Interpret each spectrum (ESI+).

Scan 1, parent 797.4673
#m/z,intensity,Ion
85.0289,18,C4H5O2+
109.1014,17,C8H13+
141.0182,66,C6H5O4+
145.0497,19,C6H9O4+
159.0286,16,C6H7O5+
163.0601,33,C6H11O5+
177.1637,16,C13H21+
189.1638,13,
203.1794,32,C15H23+
217.1948,24,C16H25+
247.2057,15,C17H27O+
405.3507,16,C30H45+
423.3617,100,C30H47O+
441.3725,74,C30H49O2+
Annotation?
[M+H]+ of C42H68O14; a weak lead is Soyasaponin III, CC1(C)CC(O)C2(C)CCC3(C)C(=CCC4C5(C)CCC(OC6OC(C(=O)O)C(O)C(O)C6OC6OC(CO)C(O)C(O)C6O)C(C)(CO)C5CCC43C)C2C1 or something close to it. (p = 0.52). Elutes at 6.8 min.
Ranked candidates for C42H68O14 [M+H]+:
- Soyasaponin III, CC1(C)CC(O)C2(C)CCC3(C)C(=CCC4C5(C)CCC(OC6OC(C(=O)O)C(O)C(O)C6OC6OC(CO)C(O)C(O)C6O)C(C)(CO)C5CCC43C)C2C1 29%
- not listed 71%

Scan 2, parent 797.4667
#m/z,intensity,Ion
95.0861,14,C7H11+
109.1017,15,C8H13+
141.0183,55,C6H5O4+
145.0496,18,C6H9O4+
159.0294,13,C6H7O5+
163.0600,31,C6H11O5+
177.1638,14,C13H21+
203.1793,30,C15H23+
217.1949,19,C16H25+
221.1910,13,C15H25O+
247.2056,14,C17H27O+
405.3518,14,C30H45+
423.3619,100,C30H47O+
441.3727,72,C30H49O2+
What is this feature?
[M+H]+ of C42H68O14; a weak lead is Soyasaponin III, CC1(C)CC(O)C2(C)CCC3(C)C(=CCC4C5(C)CCC(OC6OC(C(=O)O)C(O)C(O)C6OC6OC(CO)C(O)C(O)C6O)C(C)(CO)C5CCC43C)C2C1 or something close to it. Class: Prenol lipids. (p = 0.66). Elutes at 6.8 min.
Ranked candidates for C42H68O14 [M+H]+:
- Soyasaponin III, CC1(C)CC(O)C2(C)CCC3(C)C(=CCC4C5(C)CCC(OC6OC(C(=O)O)C(O)C(O)C6OC6OC(CO)C(O)C(O)C6O)C(C)(CO)C5CCC43C)C2C1 66%
- CC1(C)CC2C3=CCC4C5(C)CCC(OC6OC(C(=O)O)C(O)C(O)C6OC6OC(CO)C(O)C(O)C6O)C(C)(CO)C5CCC4(C)C3(C)CCC2(C)CC1O 7%
- not listed 27%

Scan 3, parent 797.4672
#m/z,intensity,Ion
95.0858,19,C7H11+
109.1019,19,C8H13+
127.0393,17,C6H7O3+
141.0182,62,C6H5O4+
145.0495,16,C6H9O4+
159.0288,15,C6H7O5+
163.0601,30,C6H11O5+
189.1647,18,
203.1794,33,C15H23+
217.1958,19,C16H25+
247.2055,17,C17H27O+
405.3527,20,C30H45+
423.3618,100,C30H47O+
441.3726,87,C30H49O2+
Identity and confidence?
[M+H]+ of C42H68O14; a weak lead is Soyasaponin III, CC1(C)CC(O)C2(C)CCC3(C)C(=CCC4C5(C)CCC(OC6OC(C(=O)O)C(O)C(O)C6OC6OC(CO)C(O)C(O)C6O)C(C)(CO)C5CCC43C)C2C1 or something close to it. (p = 0.52). Elutes at 6.8 min.
Ranked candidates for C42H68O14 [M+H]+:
- Soyasaponin III, CC1(C)CC(O)C2(C)CCC3(C)C(=CCC4C5(C)CCC(OC6OC(C(=O)O)C(O)C(O)C6OC6OC(CO)C(O)C(O)C6O)C(C)(CO)C5CCC43C)C2C1 29%
- not listed 71%

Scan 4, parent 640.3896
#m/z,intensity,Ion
85.0290,2,
88.0399,2,
99.0445,2,
117.0552,2,
118.0501,9,C4H8NO3+
204.0862,2,
222.0970,13,C8H16NO6+
298.2739,4,
316.2845,8,C18H38NO3+
442.3151,2,
460.3262,20,C24H46NO7+
478.3375,100,C24H48NO8+
640.3901,39,C30H58NO13+ precursor
Best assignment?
C30H58NO13+; most likely C30H57NO13 as [M+H]+. No structure assigned. This scan alone may not settle the call. (p = 0.82). Elutes at 6.8 min.
Ranked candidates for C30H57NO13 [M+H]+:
- CCCCCCCCCCCCC(O)C=CC(O)C(N)C(O)C1OC(CO)C(OC2OC(CO)C(O)C(O)C2O)C(O)C1O 7%
- CCCCCCCCCCCCCC=CC(O)C(N)C(O)C1(CO)OC(OC2C(CO)OC(O)C(O)C2O)C(O)C(O)C1O 5%
- not listed 88%

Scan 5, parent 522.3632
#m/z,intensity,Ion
74.0607,3,
85.0290,3,
86.0605,5,C4H8NO+
104.0710,28,C4H10NO2+
104.1073,5,C5H14NO+
184.0733,7,
324.2896,4,
342.3001,22,C20H40NO3+
360.3107,100,C20H42NO4+
504.3516,3,
522.3638,79,C26H52NO9+ precursor
What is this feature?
C26H52NO9+; most likely C26H51NO9 as [M+H]+. No structure assigned. Class: Fatty Acyls. (p = 0.71). Elutes at 6.7 min.

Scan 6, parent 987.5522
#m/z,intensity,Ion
85.0290,25,C4H5O2+
111.0444,14,C6H7O2+
129.0546,28,C6H9O3+
141.0182,18,C6H5O4+
157.0498,24,C7H9O4+
175.0602,21,C7H11O5+
185.0443,23,C8H9O5+
203.0549,83,C8H11O6+
203.1796,26,C15H23+
217.1951,17,C16H25+
221.0651,33,C8H13O7+
405.3488,17,
423.3621,100,C30H47O+
441.3736,78,C30H49O2+
What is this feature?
C50H83O19+; most likely C50H82O19 as [M+H]+. No structure assigned. (p = 0.89). Elutes at 6.8 min.

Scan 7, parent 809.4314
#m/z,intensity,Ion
141.0182,14,C6H5O4+
163.0600,10,C6H11O5+
177.1638,7,C13H21+
189.1642,7,
201.1637,8,C15H21+
203.1794,17,C15H23+
205.1586,10,C14H21O+
257.1534,29,C17H21O2+
395.2950,12,C27H39O2+
407.3305,24,C29H43O+
423.3255,21,C29H43O2+
435.3256,100,C30H43O2+
453.3361,81,C30H45O3+
611.3583,7,C36H51O8+
Which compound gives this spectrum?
C42H65O15+; most likely C42H64O15 as [M+H]+. No structure assigned. (p = 0.77). Elutes at 6.8 min.
Ranked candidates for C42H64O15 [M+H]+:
- CC12CC(OC1=O)C1(C)CCC3(C)C(=CCC4C5(C)CCC(OC6OC(C(=O)O)C(O)C(O)C6OC6OC(CO)C(O)C(O)C6O)C(C)(CO)C5CCC43C)C1C2 23%
- not listed 77%

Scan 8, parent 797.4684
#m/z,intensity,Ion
85.0290,18,C4H5O2+
109.1016,18,C8H13+
141.0182,86,C6H5O4+
145.0496,22,C6H9O4+
149.1327,14,C11H17+
159.0290,20,C6H7O5+
163.0600,28,C6H11O5+
163.1484,14,C12H19+
203.1796,30,C15H23+
217.1943,17,
247.2063,17,C17H27O+
405.3506,14,C30H45+
423.3619,100,C30H47O+
441.3729,83,C30H49O2+
Annotation?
[M+H]+ of C42H68O14; a weak lead is Soyasaponin III, CC1(C)CC(O)C2(C)CCC3(C)C(=CCC4C5(C)CCC(OC6OC(C(=O)O)C(O)C(O)C6OC6OC(CO)C(O)C(O)C6O)C(C)(CO)C5CCC43C)C2C1 or something close to it. (p = 0.52). Elutes at 6.8 min.
Ranked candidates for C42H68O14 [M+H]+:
- Soyasaponin III, CC1(C)CC(O)C2(C)CCC3(C)C(=CCC4C5(C)CCC(OC6OC(C(=O)O)C(O)C(O)C6OC6OC(CO)C(O)C(O)C6O)C(C)(CO)C5CCC43C)C2C1 29%
- not listed 71%

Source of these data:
Species: Arachis hypogaea
MS platform: Orbitrap Fusion
Setting: botanical garden, adult live plants
Study: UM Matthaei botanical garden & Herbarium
